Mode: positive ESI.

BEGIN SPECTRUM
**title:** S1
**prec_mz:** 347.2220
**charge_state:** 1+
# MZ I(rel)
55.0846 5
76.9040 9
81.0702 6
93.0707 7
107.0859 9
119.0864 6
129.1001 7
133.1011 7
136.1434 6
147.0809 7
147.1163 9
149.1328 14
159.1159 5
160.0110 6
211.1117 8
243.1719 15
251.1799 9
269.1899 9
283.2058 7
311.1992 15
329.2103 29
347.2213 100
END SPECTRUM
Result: The ion is C21H31O4+. Eluted at 197 s.

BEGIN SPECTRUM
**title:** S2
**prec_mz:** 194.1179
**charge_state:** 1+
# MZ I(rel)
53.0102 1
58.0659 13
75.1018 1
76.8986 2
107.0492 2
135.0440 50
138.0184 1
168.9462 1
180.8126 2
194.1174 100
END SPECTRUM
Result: Tentatively (4-carboxyphenyl)methyl-trimethylazanium, C[N+](C)(C)Cc1ccc(C(=O)O)cc1 (C11H16NO2, [M]+). Eluted at 218 s.
Peaks:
194.1174 C11H16NO2+ (precursor)
135.0440 C8H7O2+ loss of C3H9N
58.0659 C3H8N+ loss of C8H8O2
Possible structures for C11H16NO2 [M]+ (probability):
(4-carboxyphenyl)methyl-trimethylazanium, C[N+](C)(C)Cc1ccc(C(=O)O)cc1 (57%)
(3-carboxyphenyl)methyl-trimethylazanium, C[N+](C)(C)Cc1cccc(C(=O)O)c1 (6%)
not listed (37%)

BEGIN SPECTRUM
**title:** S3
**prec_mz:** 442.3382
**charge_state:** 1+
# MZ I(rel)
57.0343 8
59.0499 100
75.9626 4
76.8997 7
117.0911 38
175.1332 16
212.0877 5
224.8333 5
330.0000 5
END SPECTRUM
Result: Likely PPG (7), CC(O)COC(C)COC(C)COC(C)COC(C)COC(C)COC(C)CO (C21H44O8, [M+NH4]+). Eluted at 223 s.
Peaks:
175.1332 C9H19O3+
117.0911 C6H13O2+
59.0499 C3H7O+
57.0343 C3H5O+
Possible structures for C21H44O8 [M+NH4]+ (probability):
PPG (7), CC(O)COC(C)COC(C)COC(C)COC(C)COC(C)COC(C)CO (84%)
CC(O)COCC(C)OCC(C)OCC(C)OCC(C)OCC(C)OCC(C)O (3%)
not listed (13%)

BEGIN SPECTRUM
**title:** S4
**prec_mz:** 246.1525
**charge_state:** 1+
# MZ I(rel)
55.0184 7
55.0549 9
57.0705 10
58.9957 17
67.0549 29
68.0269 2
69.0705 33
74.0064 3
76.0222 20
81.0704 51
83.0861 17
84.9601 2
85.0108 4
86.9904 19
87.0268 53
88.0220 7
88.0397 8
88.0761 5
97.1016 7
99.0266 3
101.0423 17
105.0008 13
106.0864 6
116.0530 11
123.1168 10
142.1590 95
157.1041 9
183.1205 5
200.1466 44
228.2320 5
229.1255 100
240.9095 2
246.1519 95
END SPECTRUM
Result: Likely 2-octyl-1,3-thiazolidine-4-carboxylic acid, CCCCCCCCC1NC(C(=O)O)CS1 (C12H23NO2S, [M+H]+). Eluted at 227 s.
Peaks:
246.1519 C12H24NO2S+ (precursor)
229.1255 C12H21O2S+ loss of NH3
200.1466 C11H22NS+ loss of CH2O2
183.1205 C11H19S+ loss of CH5NO2
157.1041 C9H17S+ loss of C3H7NO2
142.1590 C9H20N+ loss of C3H4O2S
123.1168 C9H15+ loss of C3H9NO2S
116.0530 C5H10NS+ loss of C7H14O2
106.0864 C4H12NO2+ loss of C8H12S
105.0008 C3H5O2S+ loss of C9H19N
101.0423 C5H9S+ loss of C7H15NO2
97.1016 C7H13+ loss of C5H11NO2S
88.0761 C4H10NO+ loss of C8H14OS
88.0397 C3H6NO2+ loss of C9H18S
88.0220 C3H6NS+ loss of C9H18O2
87.0268 C4H7S+ loss of C8H17NO2
86.9904 C3H3OS+ loss of C9H21NO
83.0861 C6H11+ loss of C6H13NO2S
81.0704 C6H9+ loss of C6H15NO2S
76.0222 C2H6NS+ loss of C10H18O2
69.0705 C5H9+ loss of C7H15NO2S
67.0549 C5H7+ loss of C7H17NO2S
58.9957 C2H3S+ loss of C10H21NO2
57.0705 C4H9+ (*CCCC)
55.0549 C4H7+ loss of C8H17NO2S
55.0184 C3H3O+ loss of C9H21NOS
Possible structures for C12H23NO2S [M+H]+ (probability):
2-octyl-1,3-thiazolidine-4-carboxylic acid, CCCCCCCCC1NC(C(=O)O)CS1 (70%)
not listed (30%)

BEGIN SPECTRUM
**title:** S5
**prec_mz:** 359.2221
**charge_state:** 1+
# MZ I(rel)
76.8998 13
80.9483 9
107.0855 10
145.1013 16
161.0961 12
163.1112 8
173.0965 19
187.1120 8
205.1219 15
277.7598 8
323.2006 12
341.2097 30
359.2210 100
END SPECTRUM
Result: The ion is C22H31O4+. Likely class: Steroids and steroid derivatives. Eluted at 231 s.
Peaks:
359.2210 C22H31O4+ (precursor)
323.2006 C22H27O2+ loss of 2 H2O
205.1219 C13H17O2+ loss of C9H14O2
187.1120 C13H15O+ loss of C9H16O3
173.0965 C12H13O+ loss of C10H18O3
163.1112 C11H15O+ loss of C11H16O3
161.0961 C11H13O+ loss of C11H18O3
145.1013 C11H13+
107.0855 C8H11+

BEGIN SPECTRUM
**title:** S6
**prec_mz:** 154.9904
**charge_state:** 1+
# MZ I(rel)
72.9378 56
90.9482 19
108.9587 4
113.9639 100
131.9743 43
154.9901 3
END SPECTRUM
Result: Reads as inorganic or metal-containing ion. Eluted at 234 s.

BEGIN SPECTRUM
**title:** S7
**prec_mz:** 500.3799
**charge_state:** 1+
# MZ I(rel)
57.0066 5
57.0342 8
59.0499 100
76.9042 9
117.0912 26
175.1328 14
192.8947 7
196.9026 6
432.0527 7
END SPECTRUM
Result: Likely PPG (8), CC(O)COC(C)COC(C)COC(C)COC(C)COC(C)COC(C)COC(C)CO (C24H50O9, [M+NH4]+). Eluted at 239 s.
Peaks:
175.1328 C9H19O3+
117.0912 C6H13O2+
59.0499 C3H7O+
57.0342 C3H5O+
Possible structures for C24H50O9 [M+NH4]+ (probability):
PPG (8), CC(O)COC(C)COC(C)COC(C)COC(C)COC(C)COC(C)COC(C)CO (70%)
CC(O)COC(C)COC(C)COC(C)COCC(C)OCC(C)OCC(C)OCC(C)O (6%)
not listed (24%)

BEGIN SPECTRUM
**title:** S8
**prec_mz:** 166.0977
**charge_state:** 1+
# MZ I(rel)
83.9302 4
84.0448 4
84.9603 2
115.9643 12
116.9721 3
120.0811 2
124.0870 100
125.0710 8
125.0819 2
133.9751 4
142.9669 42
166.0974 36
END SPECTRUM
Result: C8H12N3O+; most likely C8H11N3O as [M+H]+. No structure assigned. Eluted at 248 s.
Peaks:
166.0974 C8H12N3O+ (precursor)
125.0710 C6H9N2O+ loss of C2H3N
124.0870 C6H10N3+ loss of C2H2O
Possible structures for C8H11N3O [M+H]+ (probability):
N-(2,5-dimethylpyrimidin-4-yl)acetamide, CC(=O)Nc1nc(C)ncc1C (in silico) (8%)
N-(4,6-dimethylpyrimidin-2-yl)acetamide, CC(=O)Nc1nc(C)cc(C)n1 (4%)
not listed (88%)

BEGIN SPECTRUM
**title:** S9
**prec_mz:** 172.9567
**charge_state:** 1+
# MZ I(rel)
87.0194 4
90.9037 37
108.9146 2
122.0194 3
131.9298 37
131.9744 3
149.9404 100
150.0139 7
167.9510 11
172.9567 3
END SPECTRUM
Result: Reads as inorganic or metal-containing ion. Eluted at 265 s.

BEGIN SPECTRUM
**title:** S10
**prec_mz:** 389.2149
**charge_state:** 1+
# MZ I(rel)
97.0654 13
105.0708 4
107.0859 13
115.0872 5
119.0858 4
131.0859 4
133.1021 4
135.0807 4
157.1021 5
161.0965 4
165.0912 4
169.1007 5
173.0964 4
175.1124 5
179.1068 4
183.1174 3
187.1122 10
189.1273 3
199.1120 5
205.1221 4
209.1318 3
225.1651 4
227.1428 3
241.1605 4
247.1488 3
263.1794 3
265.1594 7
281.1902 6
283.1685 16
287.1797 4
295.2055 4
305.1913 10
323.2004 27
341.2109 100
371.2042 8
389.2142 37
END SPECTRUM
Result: Best ion formula, uncertain: C23H33O3S+. Eluted at 275 s.
Peaks:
389.2142 C23H33O3S+ (precursor)
371.2042 C23H31O2S+ loss of H2O
341.2109 C22H29O3+ loss of CH4S
323.2004 C22H27O2+ loss of CH6OS
305.1913 C22H25O+ loss of CH8O2S
295.2055 C21H27O+ loss of C2H6O2S
281.1902 C20H25O+ loss of C3H8O2S
265.1594 C19H21O+ loss of C4H12O2S
199.1120 C14H15O+ loss of C9H18O2S
187.1122 C13H15O+
179.1068 C11H15O2+
175.1124 C12H15O+
169.1007 C13H13+
157.1021 C12H13+
107.0859 C8H11+
97.0654 C6H9O+
Possible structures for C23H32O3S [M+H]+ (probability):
7-thiomethylspironolactone, CSC1CC2=CC(=O)CCC2(C)C2CCC3(C)C(CCC34CCC(=O)O4)C12 (45%)
CSC1CC(=O)C=C2CCC3C(CCC4(C)C3CCC43CCC(=O)O3)C21C (6%)
not listed (49%)

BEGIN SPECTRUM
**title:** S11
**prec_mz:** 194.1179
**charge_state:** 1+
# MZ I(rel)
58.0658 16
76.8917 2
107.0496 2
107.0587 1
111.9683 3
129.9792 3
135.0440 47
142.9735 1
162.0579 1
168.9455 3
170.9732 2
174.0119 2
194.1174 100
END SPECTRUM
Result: Best ion formula, uncertain: C11H16NO2+. May be an in-source fragment. Eluted at 279 s.
Peaks:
194.1174 C11H16NO2+ (precursor)
135.0440 C8H7O2+ loss of C3H9N
107.0496 C7H7O+ loss of C4H9NO
58.0658 C3H8N+ loss of C8H8O2

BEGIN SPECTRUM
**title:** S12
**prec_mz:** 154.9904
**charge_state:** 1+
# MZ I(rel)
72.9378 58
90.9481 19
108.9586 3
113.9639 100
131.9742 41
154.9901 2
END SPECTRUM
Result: Reads as inorganic or metal-containing ion. Eluted at 282 s.

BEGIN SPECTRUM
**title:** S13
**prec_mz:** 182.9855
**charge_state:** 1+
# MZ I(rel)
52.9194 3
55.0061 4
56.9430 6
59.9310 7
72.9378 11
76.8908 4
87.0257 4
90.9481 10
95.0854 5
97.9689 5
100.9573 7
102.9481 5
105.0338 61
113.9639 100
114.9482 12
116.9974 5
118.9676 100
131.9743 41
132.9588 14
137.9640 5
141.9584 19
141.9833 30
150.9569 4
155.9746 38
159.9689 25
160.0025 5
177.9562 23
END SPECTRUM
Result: Reads as inorganic or metal-containing ion. Eluted at 286 s.

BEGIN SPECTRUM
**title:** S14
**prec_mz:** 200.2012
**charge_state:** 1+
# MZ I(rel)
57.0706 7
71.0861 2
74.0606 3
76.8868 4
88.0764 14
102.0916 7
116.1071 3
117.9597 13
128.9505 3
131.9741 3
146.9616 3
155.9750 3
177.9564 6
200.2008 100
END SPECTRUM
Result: [M+H]+ of C12H25NO; probably Dodecanamide, CCCCCCCCCCCC(N)=O or a near isomer. Eluted at 303 s.
Peaks:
200.2008 C12H26NO+ (precursor)
116.1071 C6H14NO+ loss of C6H12
102.0916 C5H12NO+ loss of C7H14
88.0764 C4H10NO+ loss of C8H16
74.0606 C3H8NO+ loss of C9H18
71.0861 C5H11+ loss of C7H15NO
57.0706 C4H9+ loss of C8H17NO
Possible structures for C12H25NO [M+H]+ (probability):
Dodecanamide, CCCCCCCCCCCC(N)=O (78%)
not listed (22%)

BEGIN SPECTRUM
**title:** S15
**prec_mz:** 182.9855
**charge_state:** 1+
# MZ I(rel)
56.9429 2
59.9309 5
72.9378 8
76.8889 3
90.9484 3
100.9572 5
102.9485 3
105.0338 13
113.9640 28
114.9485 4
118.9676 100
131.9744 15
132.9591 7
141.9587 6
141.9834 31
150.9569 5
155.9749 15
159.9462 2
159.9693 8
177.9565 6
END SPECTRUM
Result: Reads as inorganic or metal-containing ion. Eluted at 318 s.

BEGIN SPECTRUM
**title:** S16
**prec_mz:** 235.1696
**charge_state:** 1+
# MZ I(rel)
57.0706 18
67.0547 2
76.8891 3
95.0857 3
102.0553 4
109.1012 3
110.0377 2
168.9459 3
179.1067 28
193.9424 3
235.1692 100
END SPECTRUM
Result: Likely 3,5-Ditert-butyl-4-hydroxybenzaldehyde, CC(C)(C)c1cc(C=O)cc(C(C)(C)C)c1O (C15H22O2, [M+H]+). Eluted at 318 s.
Peaks:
235.1692 C15H23O2+ (precursor)
179.1067 C11H15O2+ (*c1cc(C=O)cc(C(C)(C)C)c1O)
109.1012 C8H13+ loss of C7H10O2
95.0857 C7H11+ loss of C8H12O2
67.0547 C5H7+ loss of C10H16O2
57.0706 C4H9+ (*C(C)(C)C)
Possible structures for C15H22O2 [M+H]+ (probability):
3,5-Ditert-butyl-4-hydroxybenzaldehyde, CC(C)(C)c1cc(C=O)cc(C(C)(C)C)c1O (84%)
3,5-Di-tert-butylsalicylaldehyde, CC(C)(C)c1cc(C=O)c(O)c(C(C)(C)C)c1 (6%)
not listed (10%)

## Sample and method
Sample origin: Homo sapiens
Acquired on: Q Exactive
Time: visit T2
Material: blood plasma
Treatment: anti-inflammatory diet
Method: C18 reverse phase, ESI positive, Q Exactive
Clinical group: rheumatoid arthritis
Extract: methanol-water (1:1)
Study: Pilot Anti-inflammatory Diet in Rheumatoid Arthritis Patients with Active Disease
Tags: rheumatoid arthritis, diet
Repository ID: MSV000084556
